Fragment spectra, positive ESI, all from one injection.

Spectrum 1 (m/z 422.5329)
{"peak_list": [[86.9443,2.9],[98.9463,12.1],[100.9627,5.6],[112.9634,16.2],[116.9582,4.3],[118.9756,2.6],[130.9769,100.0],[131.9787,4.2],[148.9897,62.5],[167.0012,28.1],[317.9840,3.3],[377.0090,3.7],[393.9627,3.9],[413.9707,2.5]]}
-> Likely inorganic or metal-containing ion. Estimated probability 0.80. Observed at 3.8 min.

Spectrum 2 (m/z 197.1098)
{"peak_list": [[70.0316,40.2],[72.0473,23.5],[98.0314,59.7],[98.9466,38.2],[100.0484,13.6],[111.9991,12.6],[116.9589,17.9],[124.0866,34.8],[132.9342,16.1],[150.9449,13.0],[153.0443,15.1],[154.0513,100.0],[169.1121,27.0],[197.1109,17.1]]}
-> No formula scored well. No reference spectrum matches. Observed at 4.1 min.

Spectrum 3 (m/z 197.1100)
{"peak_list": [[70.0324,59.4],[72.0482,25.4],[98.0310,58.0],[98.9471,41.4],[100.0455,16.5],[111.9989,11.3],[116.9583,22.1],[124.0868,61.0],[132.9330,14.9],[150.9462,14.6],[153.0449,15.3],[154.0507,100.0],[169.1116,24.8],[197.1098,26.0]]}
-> No formula scored well. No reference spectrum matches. Observed at 4.1 min.

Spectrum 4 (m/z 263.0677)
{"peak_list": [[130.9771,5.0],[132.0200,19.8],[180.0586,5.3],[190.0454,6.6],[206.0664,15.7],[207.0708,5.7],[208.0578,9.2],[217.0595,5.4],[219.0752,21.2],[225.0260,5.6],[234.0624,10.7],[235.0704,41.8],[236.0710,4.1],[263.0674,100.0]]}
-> Reads as calcium adduct ion (CaC9H16N2O3Na+). Estimated probability 0.51. Observed at 4.3 min.

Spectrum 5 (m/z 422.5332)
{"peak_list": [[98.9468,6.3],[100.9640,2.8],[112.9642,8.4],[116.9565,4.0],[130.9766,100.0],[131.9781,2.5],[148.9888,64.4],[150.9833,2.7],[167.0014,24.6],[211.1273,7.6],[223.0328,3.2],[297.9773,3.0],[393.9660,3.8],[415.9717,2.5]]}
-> Likely inorganic or metal-containing ion. Estimated probability 0.80. Observed at 4.3 min.

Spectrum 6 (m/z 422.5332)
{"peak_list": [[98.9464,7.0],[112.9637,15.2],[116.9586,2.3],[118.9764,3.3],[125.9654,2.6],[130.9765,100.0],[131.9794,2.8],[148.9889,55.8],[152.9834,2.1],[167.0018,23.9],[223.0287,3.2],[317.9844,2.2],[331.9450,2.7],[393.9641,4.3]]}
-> Likely inorganic or metal-containing ion. Estimated probability 0.80. Observed at 4.4 min.

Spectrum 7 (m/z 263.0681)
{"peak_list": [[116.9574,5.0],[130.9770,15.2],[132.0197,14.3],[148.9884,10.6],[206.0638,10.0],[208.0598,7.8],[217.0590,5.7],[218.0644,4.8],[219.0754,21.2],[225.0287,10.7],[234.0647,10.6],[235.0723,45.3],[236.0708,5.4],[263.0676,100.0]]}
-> Reads as calcium adduct ion (CaC9H16N2O3Na+). Estimated probability 0.51. Observed at 4.4 min.

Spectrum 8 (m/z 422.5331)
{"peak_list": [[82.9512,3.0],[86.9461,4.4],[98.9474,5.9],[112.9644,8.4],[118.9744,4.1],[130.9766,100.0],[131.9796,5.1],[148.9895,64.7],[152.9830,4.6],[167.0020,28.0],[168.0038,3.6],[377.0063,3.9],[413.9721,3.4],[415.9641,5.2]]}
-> Likely inorganic or metal-containing ion. Estimated probability 0.80. Observed at 4.4 min.

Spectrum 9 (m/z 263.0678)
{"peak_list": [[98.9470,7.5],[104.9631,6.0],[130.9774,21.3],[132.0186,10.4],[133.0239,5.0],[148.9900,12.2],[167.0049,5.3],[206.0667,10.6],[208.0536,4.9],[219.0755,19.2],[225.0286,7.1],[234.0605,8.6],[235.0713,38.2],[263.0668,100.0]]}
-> Reads as calcium adduct ion (CaC9H16N2O3Na+). Estimated probability 0.51. Observed at 4.4 min.

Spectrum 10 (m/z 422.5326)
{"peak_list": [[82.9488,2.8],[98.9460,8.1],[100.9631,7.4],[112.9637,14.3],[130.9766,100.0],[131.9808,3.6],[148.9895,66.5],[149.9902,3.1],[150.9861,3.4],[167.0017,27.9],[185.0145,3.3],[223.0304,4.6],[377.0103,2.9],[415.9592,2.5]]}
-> Likely inorganic or metal-containing ion. Estimated probability 0.80. Observed at 4.4 min.

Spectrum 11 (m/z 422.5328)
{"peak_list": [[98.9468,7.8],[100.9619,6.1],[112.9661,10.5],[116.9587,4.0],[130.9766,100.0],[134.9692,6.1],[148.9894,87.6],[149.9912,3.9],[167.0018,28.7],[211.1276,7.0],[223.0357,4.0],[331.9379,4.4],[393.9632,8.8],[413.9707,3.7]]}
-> Likely inorganic or metal-containing ion. Estimated probability 0.80. Observed at 4.5 min.

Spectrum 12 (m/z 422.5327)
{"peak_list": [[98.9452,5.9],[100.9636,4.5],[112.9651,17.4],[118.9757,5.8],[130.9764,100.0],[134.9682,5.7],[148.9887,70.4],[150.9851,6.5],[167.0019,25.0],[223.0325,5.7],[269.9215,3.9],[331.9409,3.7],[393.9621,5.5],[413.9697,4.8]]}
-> Likely inorganic or metal-containing ion. Estimated probability 0.80. Observed at 4.5 min.

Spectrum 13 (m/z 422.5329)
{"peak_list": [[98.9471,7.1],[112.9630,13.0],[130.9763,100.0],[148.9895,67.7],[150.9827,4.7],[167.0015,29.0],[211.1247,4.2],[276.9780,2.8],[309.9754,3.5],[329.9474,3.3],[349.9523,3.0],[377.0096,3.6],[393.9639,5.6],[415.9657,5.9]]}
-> Likely inorganic or metal-containing ion. Estimated probability 0.80. Observed at 4.5 min.

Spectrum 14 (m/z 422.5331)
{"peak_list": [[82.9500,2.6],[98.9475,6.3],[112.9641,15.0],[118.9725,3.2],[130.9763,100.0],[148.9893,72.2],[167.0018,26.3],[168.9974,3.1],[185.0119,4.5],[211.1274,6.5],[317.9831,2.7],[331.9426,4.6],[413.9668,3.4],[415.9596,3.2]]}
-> Likely inorganic or metal-containing ion. Estimated probability 0.80. Observed at 4.6 min.

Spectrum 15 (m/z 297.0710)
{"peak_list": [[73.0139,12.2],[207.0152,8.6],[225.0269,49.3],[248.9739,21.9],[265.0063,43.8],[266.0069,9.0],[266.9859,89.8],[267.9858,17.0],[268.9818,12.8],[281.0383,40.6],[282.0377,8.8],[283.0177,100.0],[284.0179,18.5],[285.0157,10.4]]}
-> Likely metal adduct ion. Estimated probability 0.70. Observed at 4.7 min.

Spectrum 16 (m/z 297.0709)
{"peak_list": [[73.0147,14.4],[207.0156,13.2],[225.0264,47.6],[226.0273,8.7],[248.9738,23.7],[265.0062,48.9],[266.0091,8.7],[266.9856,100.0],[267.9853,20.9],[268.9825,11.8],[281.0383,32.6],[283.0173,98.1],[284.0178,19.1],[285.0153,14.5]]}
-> Likely metal adduct ion. Estimated probability 0.70. Observed at 4.8 min.

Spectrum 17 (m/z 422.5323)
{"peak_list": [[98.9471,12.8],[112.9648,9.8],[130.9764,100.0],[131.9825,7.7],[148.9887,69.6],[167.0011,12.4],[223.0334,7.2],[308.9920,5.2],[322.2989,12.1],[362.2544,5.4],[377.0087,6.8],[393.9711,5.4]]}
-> Likely inorganic or metal-containing ion. Estimated probability 0.80. Observed at 5.1 min.

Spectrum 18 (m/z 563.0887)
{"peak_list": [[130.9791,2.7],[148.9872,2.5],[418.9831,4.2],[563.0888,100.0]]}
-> Likely inorganic or metal-containing ion. Estimated probability 0.80. Observed at 5.1 min.

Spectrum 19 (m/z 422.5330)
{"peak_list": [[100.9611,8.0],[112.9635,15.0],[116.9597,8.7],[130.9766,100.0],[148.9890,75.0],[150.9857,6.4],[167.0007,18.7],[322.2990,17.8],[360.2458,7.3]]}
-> Likely inorganic or metal-containing ion. Estimated probability 0.80. Observed at 5.2 min.

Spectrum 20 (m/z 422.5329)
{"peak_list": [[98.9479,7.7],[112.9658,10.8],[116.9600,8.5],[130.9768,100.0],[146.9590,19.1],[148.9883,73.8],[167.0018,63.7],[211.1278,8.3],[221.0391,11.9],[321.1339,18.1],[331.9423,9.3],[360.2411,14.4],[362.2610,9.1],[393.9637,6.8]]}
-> Likely inorganic or metal-containing ion. This scan alone may not settle the call. Estimated probability 0.78. Observed at 5.2 min.

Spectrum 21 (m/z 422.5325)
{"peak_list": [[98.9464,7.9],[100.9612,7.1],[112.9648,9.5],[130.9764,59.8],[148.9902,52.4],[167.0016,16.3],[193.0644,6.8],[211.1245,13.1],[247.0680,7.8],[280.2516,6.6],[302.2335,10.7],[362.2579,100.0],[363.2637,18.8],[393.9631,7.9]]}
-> Likely inorganic or metal-containing ion. This scan alone may not settle the call. Estimated probability 0.78. Observed at 5.3 min.

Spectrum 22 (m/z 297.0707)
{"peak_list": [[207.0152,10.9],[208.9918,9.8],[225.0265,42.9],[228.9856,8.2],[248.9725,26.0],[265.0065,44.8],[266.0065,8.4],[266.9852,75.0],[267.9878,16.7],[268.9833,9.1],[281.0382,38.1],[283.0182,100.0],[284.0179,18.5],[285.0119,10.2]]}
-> Likely metal adduct ion. Estimated probability 0.70. Observed at 5.3 min.

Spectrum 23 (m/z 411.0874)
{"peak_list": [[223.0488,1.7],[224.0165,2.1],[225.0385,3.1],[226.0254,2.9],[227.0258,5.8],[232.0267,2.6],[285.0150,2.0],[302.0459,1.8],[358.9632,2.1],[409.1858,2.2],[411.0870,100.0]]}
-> Likely inorganic or metal-containing ion. This scan alone may not settle the call. Estimated probability 0.78. Observed at 5.3 min.

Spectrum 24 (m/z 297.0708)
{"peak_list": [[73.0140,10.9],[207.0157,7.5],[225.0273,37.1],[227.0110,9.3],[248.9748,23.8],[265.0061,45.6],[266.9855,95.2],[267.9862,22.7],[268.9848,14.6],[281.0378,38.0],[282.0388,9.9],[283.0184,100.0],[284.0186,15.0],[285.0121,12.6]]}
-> Likely metal adduct ion. Estimated probability 0.70. Observed at 5.3 min.

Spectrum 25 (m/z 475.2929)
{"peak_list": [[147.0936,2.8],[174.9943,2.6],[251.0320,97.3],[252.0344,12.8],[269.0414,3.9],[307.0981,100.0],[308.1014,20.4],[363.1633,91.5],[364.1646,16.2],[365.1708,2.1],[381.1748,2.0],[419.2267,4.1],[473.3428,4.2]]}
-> Ion formula probably C26H35N8O+. Another ion of the same compound would help confirm this. Some main peaks are unassigned, so the spectrum may be mixed. Observed at 5.6 min.

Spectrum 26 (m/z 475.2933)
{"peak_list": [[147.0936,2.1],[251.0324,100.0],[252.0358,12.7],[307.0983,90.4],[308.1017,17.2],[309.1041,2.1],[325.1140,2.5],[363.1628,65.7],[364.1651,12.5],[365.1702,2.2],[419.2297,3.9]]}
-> Ion formula probably C26H35N8O+. Another ion of the same compound would help confirm this. Some main peaks are unassigned, so the spectrum may be mixed. Observed at 5.6 min.

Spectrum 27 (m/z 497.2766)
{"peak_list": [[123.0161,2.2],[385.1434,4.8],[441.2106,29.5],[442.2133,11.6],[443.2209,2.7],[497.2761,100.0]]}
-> Ion formula probably C26H34N8NaO+. This scan alone may not settle the call. Observed at 5.6 min.

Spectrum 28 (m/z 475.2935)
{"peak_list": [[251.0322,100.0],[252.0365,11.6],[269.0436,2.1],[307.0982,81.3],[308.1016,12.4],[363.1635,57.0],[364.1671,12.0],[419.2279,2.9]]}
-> Ion formula probably C26H35N8O+. Another ion of the same compound would help confirm this. Some main peaks are unassigned, so the spectrum may be mixed. Observed at 5.7 min.

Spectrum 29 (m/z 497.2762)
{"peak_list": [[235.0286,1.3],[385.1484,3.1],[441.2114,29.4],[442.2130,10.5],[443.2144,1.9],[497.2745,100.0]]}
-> Ion formula probably C26H34N8NaO+. This scan alone may not settle the call. Estimated probability 0.78. Observed at 5.7 min.
Annotated peaks: m/z 385.1484 C18H18N8NaO+ | m/z 441.2114 C22H26N8NaO+ (loss of C4H8) | m/z 497.2745 C26H34N8NaO+ (precursor)

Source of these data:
Mass spectrometer: impact HD
Study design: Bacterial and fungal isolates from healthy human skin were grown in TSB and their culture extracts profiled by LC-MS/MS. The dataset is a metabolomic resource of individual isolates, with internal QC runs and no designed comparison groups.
Run type: pooled QC
Dataset: Human Skin Microbiome Isolates
Keywords: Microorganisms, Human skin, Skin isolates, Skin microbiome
